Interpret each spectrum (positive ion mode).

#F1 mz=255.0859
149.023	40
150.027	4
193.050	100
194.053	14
C12H15O6+; most likely C12H14O6 as [M+H]+. No structure assigned. Retention time: 2.4 min.
Possible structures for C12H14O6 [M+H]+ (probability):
16% Bis(2-Hydroxyethyl) terephthalate, O=C(OCCO)c1ccc(C(=O)OCCO)cc1
6% 4-[2-(2-hydroxyethoxy)ethoxycarbonyl]benzoic acid, O=C(O)c1ccc(C(=O)OCCOCCO)cc1
4% bis(2-hydroxyethyl) benzene-1,2-dicarboxylate, O=C(OCCO)c1ccccc1C(=O)OCCO
4% bis(1-hydroxyethyl) benzene-1,2-dicarboxylate, CC(O)OC(=O)c1ccccc1C(=O)OC(C)O
70% none of these

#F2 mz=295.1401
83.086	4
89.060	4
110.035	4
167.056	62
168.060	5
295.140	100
Formula candidates: C13H19N4O4+ 0.84. The first would be C13H18N4O4 as [M+H]+. Low-mass fragments fit 110.035 C4H4N3O+, 89.060 C4H9O2+, 83.086 C6H11+. Retention time: 2.7 min.

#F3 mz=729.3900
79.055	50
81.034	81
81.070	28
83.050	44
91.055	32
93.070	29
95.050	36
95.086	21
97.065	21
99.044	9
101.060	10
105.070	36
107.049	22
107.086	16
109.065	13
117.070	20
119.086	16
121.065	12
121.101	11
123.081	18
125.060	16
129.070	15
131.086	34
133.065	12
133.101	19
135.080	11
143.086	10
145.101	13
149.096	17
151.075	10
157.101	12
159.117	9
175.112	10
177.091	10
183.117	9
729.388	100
Formula candidates: C33H61O17+ 0.73. The first would be C33H60O17 as [M+H]+. Low-mass fragments fit 131.086 C10H11+, 105.070 C8H9+, 95.050 C6H7O+, 93.070 C7H9+, 91.055 C7H7+, 83.050 C5H7O+, 81.034 C5H5O+, 79.055 C6H7+. Commonly read as 91.055 (benzyl or tropylium), though other structures fit. Retention time: 2.9 min.

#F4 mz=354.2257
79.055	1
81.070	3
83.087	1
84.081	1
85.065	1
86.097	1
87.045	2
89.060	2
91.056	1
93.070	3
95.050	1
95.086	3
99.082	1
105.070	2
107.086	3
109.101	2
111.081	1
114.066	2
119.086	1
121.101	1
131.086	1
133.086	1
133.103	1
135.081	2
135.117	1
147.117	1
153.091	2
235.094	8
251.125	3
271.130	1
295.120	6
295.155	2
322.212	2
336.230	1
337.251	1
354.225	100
Low-mass fragments fit 114.066 C4H8N3O+, 107.086 C8H11+, 105.070 C8H9+, 95.086 C7H11+, 93.070 C7H9+, 89.060 C4H9O2+, 87.045 C4H7O2+, 81.070 C6H9+. Commonly read as 89.060 (polyethylene glycol unit), though other structures fit. Retention time: 3.5 min.

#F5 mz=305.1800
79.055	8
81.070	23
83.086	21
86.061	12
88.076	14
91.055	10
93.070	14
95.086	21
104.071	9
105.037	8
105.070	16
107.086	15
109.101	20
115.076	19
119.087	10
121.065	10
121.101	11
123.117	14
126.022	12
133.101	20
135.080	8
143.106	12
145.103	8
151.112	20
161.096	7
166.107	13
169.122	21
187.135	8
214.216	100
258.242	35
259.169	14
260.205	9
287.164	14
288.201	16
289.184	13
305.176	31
Low-mass fragments fit 109.101 C8H13+, 107.086 C8H11+, 105.070 C8H9+, 95.086 C7H11+, 93.070 C7H9+, 88.076 C4H10NO+, 83.086 C6H11+, 81.070 C6H9+. Retention time: 3.9 min.

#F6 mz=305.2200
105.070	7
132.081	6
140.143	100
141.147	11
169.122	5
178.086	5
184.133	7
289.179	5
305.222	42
C18H29N2O2+; most likely C18H28N2O2 as [M+H]+. No structure assigned. Retention time: 3.7 min.
Possible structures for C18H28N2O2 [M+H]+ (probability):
22% CCCCN1CCCCC1C(=O)Nc1c(C)cc(O)cc1C
3% CCCC[N+]1([O-])CCCCC1C(=O)Nc1c(C)cccc1C
75% none of these

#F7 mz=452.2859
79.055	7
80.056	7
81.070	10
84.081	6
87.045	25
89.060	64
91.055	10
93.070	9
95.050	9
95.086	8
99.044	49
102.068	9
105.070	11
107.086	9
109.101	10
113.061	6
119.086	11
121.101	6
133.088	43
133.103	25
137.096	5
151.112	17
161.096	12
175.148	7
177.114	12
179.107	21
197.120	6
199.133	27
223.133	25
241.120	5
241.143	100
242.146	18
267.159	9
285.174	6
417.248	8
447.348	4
Low-mass fragments fit 119.086 C9H11+, 109.101 C8H13+, 105.070 C8H9+, 99.044 C5H7O2+, 91.055 C7H7+, 89.060 C4H9O2+, 87.045 C4H7O2+, 81.070 C6H9+. Commonly read as 89.060 (polyethylene glycol unit), though other structures fit. Retention time: 3.5 min.

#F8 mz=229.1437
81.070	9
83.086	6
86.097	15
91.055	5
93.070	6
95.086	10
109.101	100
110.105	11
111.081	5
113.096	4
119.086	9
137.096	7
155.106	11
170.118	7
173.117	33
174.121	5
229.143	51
Low-mass fragments fit 109.101 C8H13+, 95.086 C7H11+, 93.070 C7H9+, 86.097 C5H12N+, 83.086 C6H11+, 81.070 C6H9+. Retention time: 2.7 min.

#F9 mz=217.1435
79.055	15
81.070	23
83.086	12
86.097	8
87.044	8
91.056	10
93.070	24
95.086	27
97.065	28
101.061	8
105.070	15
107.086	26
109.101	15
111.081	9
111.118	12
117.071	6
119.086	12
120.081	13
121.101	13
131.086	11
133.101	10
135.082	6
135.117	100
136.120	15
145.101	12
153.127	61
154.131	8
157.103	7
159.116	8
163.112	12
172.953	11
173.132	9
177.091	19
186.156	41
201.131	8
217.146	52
Mass differences fit 3 H2O to 163.112, CH2O2 + H2O to 153.127. Low-mass fragments fit 120.081 C8H10N+, 111.081 C7H11O+, 109.101 C8H13+, 97.065 C6H9O+, 95.086 C7H11+, 87.044 C4H7O2+, 83.086 C6H11+, 81.070 C6H9+. Retention time: 3.6 min.

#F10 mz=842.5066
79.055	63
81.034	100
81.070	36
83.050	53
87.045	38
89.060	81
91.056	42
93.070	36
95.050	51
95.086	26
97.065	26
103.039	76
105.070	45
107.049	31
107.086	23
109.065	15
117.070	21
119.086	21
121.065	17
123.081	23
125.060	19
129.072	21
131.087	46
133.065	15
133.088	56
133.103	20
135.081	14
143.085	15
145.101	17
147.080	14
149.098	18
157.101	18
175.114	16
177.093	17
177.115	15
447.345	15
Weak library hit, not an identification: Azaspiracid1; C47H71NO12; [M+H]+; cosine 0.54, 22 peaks. Low-mass fragments fit 105.070 C8H9+, 103.039 C4H7O3+, 95.050 C6H7O+, 89.060 C4H9O2+, 87.045 C4H7O2+, 83.050 C5H7O+, 81.034 C5H5O+, 79.055 C6H7+. Commonly read as 89.060 (polyethylene glycol unit), though other structures fit. Retention time: 2.8 min.

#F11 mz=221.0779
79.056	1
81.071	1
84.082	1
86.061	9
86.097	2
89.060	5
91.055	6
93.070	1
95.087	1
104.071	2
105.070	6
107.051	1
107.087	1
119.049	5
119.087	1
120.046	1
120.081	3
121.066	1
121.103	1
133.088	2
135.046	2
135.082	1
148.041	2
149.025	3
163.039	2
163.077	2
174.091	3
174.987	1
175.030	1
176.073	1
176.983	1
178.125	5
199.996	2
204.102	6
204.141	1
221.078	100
Low-mass fragments fit 105.070 C8H9+, 104.071 C4H10NO2+, 93.070 C7H9+, 91.055 C7H7+, 89.060 C4H9O2+, 86.061 C4H8NO+. Commonly read as 91.055 (benzyl or tropylium), 89.060 (polyethylene glycol unit), though other structures fit. Retention time: 2.4 min.

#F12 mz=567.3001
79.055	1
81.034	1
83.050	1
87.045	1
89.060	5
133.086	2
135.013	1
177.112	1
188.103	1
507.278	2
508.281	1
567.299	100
Low-mass fragments fit 89.060 C4H9O2+, 87.045 C4H7O2+, 83.050 C5H7O+, 81.034 C5H5O+, 79.055 C6H7+. Commonly read as 89.060 (polyethylene glycol unit), though other structures fit. Retention time: 2.7 min.

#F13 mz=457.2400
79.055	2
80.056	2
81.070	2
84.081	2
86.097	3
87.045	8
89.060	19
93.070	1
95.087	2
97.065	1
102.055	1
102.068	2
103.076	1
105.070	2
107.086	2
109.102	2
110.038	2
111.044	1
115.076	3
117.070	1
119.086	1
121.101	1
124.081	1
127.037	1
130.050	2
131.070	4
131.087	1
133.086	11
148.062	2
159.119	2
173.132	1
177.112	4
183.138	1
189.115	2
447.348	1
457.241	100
Low-mass fragments fit 130.050 C5H8NO3+, 115.076 C6H11O2+, 107.086 C8H11+, 105.070 C8H9+, 89.060 C4H9O2+, 87.045 C4H7O2+, 86.097 C5H12N+, 81.070 C6H9+. Commonly read as 89.060 (polyethylene glycol unit), 86.097 (leucine or isoleucine immonium), though other structures fit. Retention time: 3.5 min.

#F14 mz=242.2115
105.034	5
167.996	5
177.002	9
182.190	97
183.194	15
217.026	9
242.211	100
C14H28NO2+; most likely C14H27NO2 as [M+H]+. No structure assigned. Retention time: 3.8 min.

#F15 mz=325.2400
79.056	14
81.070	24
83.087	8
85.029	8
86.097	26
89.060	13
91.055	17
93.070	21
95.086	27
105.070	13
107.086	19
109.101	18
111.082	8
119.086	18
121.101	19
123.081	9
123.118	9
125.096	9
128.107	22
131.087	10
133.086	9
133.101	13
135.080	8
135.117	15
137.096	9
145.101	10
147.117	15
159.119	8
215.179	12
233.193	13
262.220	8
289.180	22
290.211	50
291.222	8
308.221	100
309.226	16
Low-mass fragments fit 119.086 C9H11+, 109.101 C8H13+, 107.086 C8H11+, 95.086 C7H11+, 93.070 C7H9+, 91.055 C7H7+, 86.097 C5H12N+, 81.070 C6H9+. Commonly read as 91.055 (benzyl or tropylium), 86.097 (leucine or isoleucine immonium), though other structures fit. Retention time: 3.6 min.

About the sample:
Organism: Homo sapiens
Instrument: Q Exactive
Preparation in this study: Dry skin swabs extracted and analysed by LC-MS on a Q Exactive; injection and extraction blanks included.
Material: skin swab, left hip (dry swab)
Time: 14 days since placement
Clinical group: post rupture
Project: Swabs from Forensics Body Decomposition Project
